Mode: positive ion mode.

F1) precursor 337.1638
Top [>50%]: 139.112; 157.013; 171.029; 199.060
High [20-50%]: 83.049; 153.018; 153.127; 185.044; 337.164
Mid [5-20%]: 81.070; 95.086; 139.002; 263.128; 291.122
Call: Candidate ion formulas, none certain: C18H25O6+ 0.86. If right, neutral C18H24O6, [M+H]+. Assuming C18H25O6+: assigned ions: 291.122 C16H19O5+, 263.128 C15H19O4+, 199.060 C9H11O5+, 185.044 C8H9O5+, 171.029 C7H7O5+, 157.013 C6H5O5+, 153.127 C10H17O+, 153.018 C7H5O4+, 139.112 C9H15O+, 95.086 C7H11+, 83.049 C5H7O+, 81.070 C6H9+. Retention 11.5 min.

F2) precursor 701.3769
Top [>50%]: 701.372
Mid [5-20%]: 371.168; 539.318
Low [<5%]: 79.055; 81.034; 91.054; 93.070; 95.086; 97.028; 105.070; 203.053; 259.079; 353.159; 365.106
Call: By mass alone: 105.070 C8H9+, 97.028 C5H5O2+, 95.086 C7H11+, 93.070 C7H9+, 91.054 C7H7+, 81.034 C5H5O+, 79.055 C6H7+. Retention 11.6 min.

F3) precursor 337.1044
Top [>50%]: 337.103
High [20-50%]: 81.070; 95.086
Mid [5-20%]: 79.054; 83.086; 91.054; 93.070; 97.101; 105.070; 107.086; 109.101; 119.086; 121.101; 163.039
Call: Likely formula C18H18O5 ([M+Na]+, ion C18H18NaO5+). Retention 11.7 min.
Peaks:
337.103 precursor
163.039 C9H7O3+
121.101 C9H13+
119.086 C9H11+
109.101 C8H13+
107.086 C8H11+
105.070 C8H9+
97.101 C7H13+
95.086 C7H11+
93.070 C7H9+
91.054 C7H7+
83.086 C6H11+
81.070 C6H9+
79.054 C6H7+

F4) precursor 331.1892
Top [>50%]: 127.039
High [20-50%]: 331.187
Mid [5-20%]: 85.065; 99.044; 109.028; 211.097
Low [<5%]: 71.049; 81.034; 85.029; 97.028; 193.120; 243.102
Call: Ion formula probably C18H28NaO4+. A better scan would help confirm this. Retention 11.7 min.
Peaks:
331.187 precursor
211.097 C11H15O4+
127.039 C6H7O3+
109.028 C6H5O2+
99.044 C5H7O2+
85.065 C5H9O+

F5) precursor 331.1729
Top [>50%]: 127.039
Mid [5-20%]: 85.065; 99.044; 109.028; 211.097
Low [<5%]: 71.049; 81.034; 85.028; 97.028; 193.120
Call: By mass alone: 127.039 C6H7O3+, 109.028 C6H5O2+, 99.044 C5H7O2+, 85.065 C5H9O+. Candidate ion formulas, none certain: C14H28NaO7+ 0.40. Retention 11.7 min.

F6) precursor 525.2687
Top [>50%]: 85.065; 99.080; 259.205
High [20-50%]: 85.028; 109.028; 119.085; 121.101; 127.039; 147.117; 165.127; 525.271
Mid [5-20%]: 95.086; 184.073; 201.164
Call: Ion formula C27H41O10+; adduct and structure open. A better scan would help confirm this. Retention 11.8 min.
Peaks:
525.271 precursor
259.205 C18H27O+
201.164 C15H21+
184.073 C9H12O4+•
165.127 C11H17O+
147.117 C11H15+
127.039 C6H7O3+
121.101 C9H13+
119.085 C9H11+
109.028 C6H5O2+
99.080 C6H11O+
95.086 C7H11+
85.065 C5H9O+
85.028 C4H5O2+

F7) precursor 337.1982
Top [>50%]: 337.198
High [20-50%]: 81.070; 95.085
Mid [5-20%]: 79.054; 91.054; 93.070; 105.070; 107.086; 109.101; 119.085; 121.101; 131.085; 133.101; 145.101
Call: Ion formula probably C17H30NaO5+. Retention 12.0 min.
Peaks:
337.198 precursor
145.101 C11H13+
133.101 C10H13+
131.085 C10H11+
121.101 C9H13+
119.085 C9H11+
109.101 C8H13+
107.086 C8H11+
105.070 C8H9+
95.085 C7H11+
93.070 C7H9+
91.054 C7H7+
81.070 C6H9+
79.054 C6H7+

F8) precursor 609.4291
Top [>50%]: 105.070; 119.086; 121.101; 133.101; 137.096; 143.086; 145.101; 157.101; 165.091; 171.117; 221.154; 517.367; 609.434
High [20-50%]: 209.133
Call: Candidate ion formulas, none certain: C42H57O3+ 0.72. If right, neutral C42H56O3, [M+H]+. Assuming C42H57O3+: main product ions: 517.367 C35H49O3+, 221.154 C14H21O2+, 209.133 C16H17+, 171.117 C13H15+, 165.091 C10H13O2+, 157.101 C12H13+, 145.101 C11H13+, 143.086 C11H11+, 137.096 C9H13O+, 133.101 C10H13+, 121.101 C9H13+, 119.086 C9H11+, 105.070 C8H9+. Retention 12.1 min.

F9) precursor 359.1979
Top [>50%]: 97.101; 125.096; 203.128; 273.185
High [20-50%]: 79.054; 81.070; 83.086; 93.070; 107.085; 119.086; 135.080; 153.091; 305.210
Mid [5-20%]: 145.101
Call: By mass alone: 145.101 C11H13+, 135.080 C9H11O+, 125.096 C8H13O+, 119.086 C9H11+, 107.085 C8H11+, 97.101 C7H13+, 93.070 C7H9+, 83.086 C6H11+, 81.070 C6H9+, 79.054 C6H7+. Candidate ion formulas, none certain: C18H32O5P+ 0.49. Retention 12.1 min.

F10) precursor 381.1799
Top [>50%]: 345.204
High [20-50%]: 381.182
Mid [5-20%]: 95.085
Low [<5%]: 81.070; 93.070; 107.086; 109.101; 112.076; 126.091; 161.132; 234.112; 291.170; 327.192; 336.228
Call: Precursor loses HCl to 345.204. By mass alone: 95.085 C7H11+. Retention 12.2 min.

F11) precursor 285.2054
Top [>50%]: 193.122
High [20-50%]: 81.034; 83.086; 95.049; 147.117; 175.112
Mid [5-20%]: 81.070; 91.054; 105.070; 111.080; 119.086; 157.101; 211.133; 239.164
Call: Likely formula C16H28O4 ([M+H]+, ion C16H29O4+). Retention 12.2 min.
Peaks:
239.164 C14H23O3+ (C2H6O lost)
211.133 C12H19O3+ (C4H10O lost)
147.117 C11H15+
119.086 C9H11+
111.080 C7H11O+
105.070 C8H9+
95.049 C6H7O+
91.054 C7H7+
83.086 C6H11+
81.070 C6H9+
81.034 C5H5O+
Structure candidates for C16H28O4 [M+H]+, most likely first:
0.15 CCOC(=O)C=CCCCCCCCCC(=O)OCC (in silico)
0.08 diethyl 6-methylideneundecanedioate, C=C(CCCCC(=O)OCC)CCCCC(=O)OCC
0.77 none of these

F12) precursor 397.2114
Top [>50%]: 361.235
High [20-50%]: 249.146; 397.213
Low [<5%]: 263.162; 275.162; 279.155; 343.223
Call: Likely formula C20H35ClO4 ([M+Na]+, ion C20H35ClNaO4+). Retention 12.3 min.
Peaks:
397.213 precursor
361.235 C20H34NaO4+ (HCl lost)
249.146 C13H22NaO3+

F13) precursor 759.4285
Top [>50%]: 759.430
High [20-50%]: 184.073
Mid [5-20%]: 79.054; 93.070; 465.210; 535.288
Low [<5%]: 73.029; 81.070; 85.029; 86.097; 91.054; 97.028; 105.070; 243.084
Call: By mass alone: 105.070 C8H9+, 97.028 C5H5O2+, 93.070 C7H9+, 91.054 C7H7+, 86.097 C5H12N+, 85.029 C4H5O2+, 81.070 C6H9+, 79.054 C6H7+, 73.029 C3H5O2+. Commonly read as 91.054 (benzyl or tropylium), though other structures fit. Retention 12.3 min.

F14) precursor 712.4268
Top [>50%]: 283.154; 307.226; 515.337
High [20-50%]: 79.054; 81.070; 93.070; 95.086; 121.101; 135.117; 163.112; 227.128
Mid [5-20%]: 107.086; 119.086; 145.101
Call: Likely formula C37H58O12 ([M+NH4]+, ion C37H62NO12+). Retention 12.4 min.
Peaks:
515.337 C31H47O6+
307.226 C19H31O3+
283.154 C15H23O5+
227.128 C12H19O4+
163.112 C11H15O+
145.101 C11H13+
135.117 C10H15+
121.101 C9H13+
119.086 C9H11+
107.086 C8H11+
95.086 C7H11+
93.070 C7H9+
81.070 C6H9+
79.054 C6H7+

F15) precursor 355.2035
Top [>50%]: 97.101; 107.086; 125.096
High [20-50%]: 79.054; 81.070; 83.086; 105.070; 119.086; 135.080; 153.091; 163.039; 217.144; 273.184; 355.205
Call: By mass alone: 135.080 C9H11O+, 125.096 C8H13O+, 119.086 C9H11+, 107.086 C8H11+, 105.070 C8H9+, 97.101 C7H13+, 83.086 C6H11+, 81.070 C6H9+, 79.054 C6H7+. Candidate ion formulas, none certain: C19H32O4P+ 0.11. Retention 12.4 min.

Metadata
Species: Solanum lycopersicum
Mass spectrometer: Q Exactive
Material: Seedling
Extract: methanol-water (1:1)
Method: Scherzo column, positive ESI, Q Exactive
Time: 3 days post planting
Title: Tomato Endophyte Positive Mode
